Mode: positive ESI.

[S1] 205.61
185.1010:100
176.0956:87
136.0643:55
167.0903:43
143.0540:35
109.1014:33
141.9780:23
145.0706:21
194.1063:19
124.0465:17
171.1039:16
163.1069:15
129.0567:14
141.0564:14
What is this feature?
Unknown. Retention 3.8 min.

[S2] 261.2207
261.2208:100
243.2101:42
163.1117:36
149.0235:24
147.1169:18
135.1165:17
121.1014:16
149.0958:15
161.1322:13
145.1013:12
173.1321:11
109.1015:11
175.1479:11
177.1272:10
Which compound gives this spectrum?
By mass alone: 173.1321 C13H17+, 163.1117 C11H15O+, 161.1322 C12H17+, 147.1169 C11H15+, 145.1013 C11H13+, 135.1165 C10H15+, 121.1014 C9H13+, 109.1015 C8H13+. Retention 4.5 min.

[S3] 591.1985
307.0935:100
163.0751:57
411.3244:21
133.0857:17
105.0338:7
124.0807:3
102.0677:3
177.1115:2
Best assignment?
No annotation. Retention 5.2 min.

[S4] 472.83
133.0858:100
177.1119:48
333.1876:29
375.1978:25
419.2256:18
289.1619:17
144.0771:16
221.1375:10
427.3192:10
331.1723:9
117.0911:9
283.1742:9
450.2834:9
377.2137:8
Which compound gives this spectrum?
By mass alone: 133.0858 C6H13O3+, 117.0911 C6H13O2+. Retention 5.8 min.

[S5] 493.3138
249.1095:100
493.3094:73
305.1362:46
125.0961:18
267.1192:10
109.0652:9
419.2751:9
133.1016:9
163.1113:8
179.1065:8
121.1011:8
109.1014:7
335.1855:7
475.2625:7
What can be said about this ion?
By mass alone: 133.1016 C10H13+, 125.0961 C8H13O+, 121.1011 C9H13+, 109.1014 C8H13+, 109.0652 C7H9O+. Retention 4.2 min.

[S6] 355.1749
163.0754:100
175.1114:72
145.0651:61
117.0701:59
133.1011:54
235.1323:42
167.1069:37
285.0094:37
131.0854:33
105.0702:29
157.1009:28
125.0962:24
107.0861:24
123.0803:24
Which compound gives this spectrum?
By mass alone: 157.1009 C12H13+, 133.1011 C10H13+, 131.0854 C10H11+, 125.0962 C8H13O+, 123.0803 C8H11O+, 117.0701 C9H9+, 107.0861 C8H11+, 105.0702 C8H9+. Retention 3.9 min.

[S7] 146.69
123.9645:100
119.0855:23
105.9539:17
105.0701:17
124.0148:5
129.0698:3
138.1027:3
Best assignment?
No confident match or formula. Retention 4.9 min.

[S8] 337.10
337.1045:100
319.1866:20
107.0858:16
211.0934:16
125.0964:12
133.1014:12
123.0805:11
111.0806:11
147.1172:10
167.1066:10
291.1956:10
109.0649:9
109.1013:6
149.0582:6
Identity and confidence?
By mass alone: 133.1014 C10H13+, 125.0964 C8H13O+, 123.0805 C8H11O+, 111.0806 C7H11O+, 109.1013 C8H13+, 109.0649 C7H9O+, 107.0858 C8H11+. Retention 3.9 min.

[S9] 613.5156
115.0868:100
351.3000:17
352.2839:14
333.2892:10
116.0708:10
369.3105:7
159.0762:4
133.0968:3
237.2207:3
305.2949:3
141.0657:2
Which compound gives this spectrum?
By mass alone: 116.0708 C5H10NO2+, 115.0868 C5H11N2O+. Retention 6.7 min.

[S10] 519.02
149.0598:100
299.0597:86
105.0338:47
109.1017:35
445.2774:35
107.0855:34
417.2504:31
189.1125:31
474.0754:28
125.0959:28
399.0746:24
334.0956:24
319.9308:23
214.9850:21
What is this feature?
By mass alone: 109.1017 C8H13+, 107.0855 C8H11+. Retention 4.9 min.

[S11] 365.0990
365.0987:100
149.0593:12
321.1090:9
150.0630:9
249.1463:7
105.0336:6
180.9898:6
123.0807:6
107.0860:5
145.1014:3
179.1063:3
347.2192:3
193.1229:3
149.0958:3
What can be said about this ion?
By mass alone: 145.1014 C11H13+, 123.0807 C8H11O+, 107.0860 C8H11+. Retention 4.6 min.

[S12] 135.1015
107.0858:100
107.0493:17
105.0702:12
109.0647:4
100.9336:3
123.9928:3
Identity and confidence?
No confident match or formula. Retention 3.9 min.

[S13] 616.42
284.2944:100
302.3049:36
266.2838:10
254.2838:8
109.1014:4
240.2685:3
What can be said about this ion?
No confident match or formula. Retention 4.9 min.

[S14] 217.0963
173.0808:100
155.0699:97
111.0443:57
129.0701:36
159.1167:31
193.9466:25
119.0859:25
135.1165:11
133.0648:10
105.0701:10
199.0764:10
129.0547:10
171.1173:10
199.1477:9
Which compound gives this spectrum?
By mass alone: 129.0701 C10H9+, 119.0859 C9H11+, 111.0443 C6H7O2+, 105.0701 C8H9+. Retention 3.9 min.

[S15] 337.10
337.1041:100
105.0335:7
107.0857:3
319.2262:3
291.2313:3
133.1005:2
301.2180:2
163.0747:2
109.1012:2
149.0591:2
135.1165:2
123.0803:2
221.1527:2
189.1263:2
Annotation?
By mass alone: 135.1165 C10H15+, 133.1005 C10H13+, 123.0803 C8H11O+, 109.1012 C8H13+, 107.0857 C8H11+. Retention 5.3 min.

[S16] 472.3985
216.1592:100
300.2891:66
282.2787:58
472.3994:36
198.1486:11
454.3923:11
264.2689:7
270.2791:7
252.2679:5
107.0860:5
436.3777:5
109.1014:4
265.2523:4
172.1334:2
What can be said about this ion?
Not annotated. Retention 5.3 min.

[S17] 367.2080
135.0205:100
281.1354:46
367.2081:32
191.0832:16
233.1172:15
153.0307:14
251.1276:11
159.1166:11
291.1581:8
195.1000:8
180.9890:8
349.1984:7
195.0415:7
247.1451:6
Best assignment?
By mass alone: 159.1166 C12H15+. Retention 4.4 min.

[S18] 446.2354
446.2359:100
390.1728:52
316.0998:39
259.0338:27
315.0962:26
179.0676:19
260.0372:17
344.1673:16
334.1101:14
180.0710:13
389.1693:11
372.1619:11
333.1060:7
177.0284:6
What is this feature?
Ion formula C20H39NaO7P+; adduct and structure open. What was isolated is the M+1 isotope of that ion. Retention 6.1 min.

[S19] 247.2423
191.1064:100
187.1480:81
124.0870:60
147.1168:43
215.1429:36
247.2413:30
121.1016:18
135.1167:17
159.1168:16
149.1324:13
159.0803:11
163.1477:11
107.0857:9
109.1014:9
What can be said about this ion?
By mass alone: 163.1477 C12H19+, 149.1324 C11H17+, 147.1168 C11H15+, 135.1167 C10H15+, 121.1016 C9H13+, 109.1014 C8H13+, 107.0857 C8H11+. Retention 6.6 min.

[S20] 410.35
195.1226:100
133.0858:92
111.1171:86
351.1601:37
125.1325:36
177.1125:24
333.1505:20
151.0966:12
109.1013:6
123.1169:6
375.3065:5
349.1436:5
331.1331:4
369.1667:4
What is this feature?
By mass alone: 133.0858 C6H13O3+, 125.1325 C9H17+, 123.1169 C9H15+, 111.1171 C8H15+, 109.1013 C8H13+. Retention 4.4 min.

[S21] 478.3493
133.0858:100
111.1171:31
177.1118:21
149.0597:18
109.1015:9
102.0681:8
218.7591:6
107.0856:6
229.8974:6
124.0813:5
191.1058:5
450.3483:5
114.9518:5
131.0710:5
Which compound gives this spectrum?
By mass alone: 133.0858 C6H13O3+, 111.1171 C8H15+, 109.1015 C8H13+, 107.0856 C8H11+. Retention 4.6 min.

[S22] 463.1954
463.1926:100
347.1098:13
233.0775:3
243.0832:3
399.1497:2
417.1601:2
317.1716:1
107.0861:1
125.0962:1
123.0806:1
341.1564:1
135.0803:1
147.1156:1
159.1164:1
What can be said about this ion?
By mass alone: 125.0962 C8H13O+, 107.0861 C8H11+. Retention 4.3 min.

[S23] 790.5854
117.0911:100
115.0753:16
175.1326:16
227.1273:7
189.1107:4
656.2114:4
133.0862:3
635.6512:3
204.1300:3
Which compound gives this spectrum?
By mass alone: 117.0911 C6H13O2+, 115.0753 C6H11O2+. Retention 5.2 min.

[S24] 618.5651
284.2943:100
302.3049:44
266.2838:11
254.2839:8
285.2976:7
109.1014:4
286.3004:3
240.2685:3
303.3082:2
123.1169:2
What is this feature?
Unassigned. Retention 5.0 min.

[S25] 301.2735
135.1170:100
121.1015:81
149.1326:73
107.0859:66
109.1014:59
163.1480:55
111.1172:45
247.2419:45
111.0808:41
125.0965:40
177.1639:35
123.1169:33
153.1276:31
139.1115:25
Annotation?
By mass alone: 111.1172 C8H15+. Retention 6.6 min.

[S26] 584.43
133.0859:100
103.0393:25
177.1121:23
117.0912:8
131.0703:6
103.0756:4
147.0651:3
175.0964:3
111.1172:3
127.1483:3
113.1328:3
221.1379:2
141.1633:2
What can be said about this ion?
By mass alone: 133.0859 C6H13O3+, 131.0703 C6H11O3+, 117.0912 C6H13O2+, 103.0393 C4H7O3+. Retention 6.2 min.

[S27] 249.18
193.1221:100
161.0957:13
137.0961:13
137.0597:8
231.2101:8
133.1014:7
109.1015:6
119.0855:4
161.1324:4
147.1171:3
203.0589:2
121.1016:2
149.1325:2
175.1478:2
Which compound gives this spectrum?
No confident match or formula. Retention 5.3 min.

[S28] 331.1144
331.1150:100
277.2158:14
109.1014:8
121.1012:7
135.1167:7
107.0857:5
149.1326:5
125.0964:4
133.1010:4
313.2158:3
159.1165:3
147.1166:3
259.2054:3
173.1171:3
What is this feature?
By mass alone: 159.1165 C12H15+, 149.1326 C11H17+, 147.1166 C11H15+, 135.1167 C10H15+, 133.1010 C10H13+, 125.0964 C8H13O+, 121.1012 C9H13+, 109.1014 C8H13+, 107.0857 C8H11+. Retention 3.8 min.

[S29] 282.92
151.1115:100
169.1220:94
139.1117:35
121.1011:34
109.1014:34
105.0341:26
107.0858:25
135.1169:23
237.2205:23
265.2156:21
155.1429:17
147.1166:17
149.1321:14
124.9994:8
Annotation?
No annotation. Retention 5.5 min.

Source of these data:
The study covers: Homo sapiens, Felis catus
Instrument: qExactive
Sample: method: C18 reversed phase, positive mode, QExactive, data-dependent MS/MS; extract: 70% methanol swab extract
Study: Fermentation Festival Samples GNPS
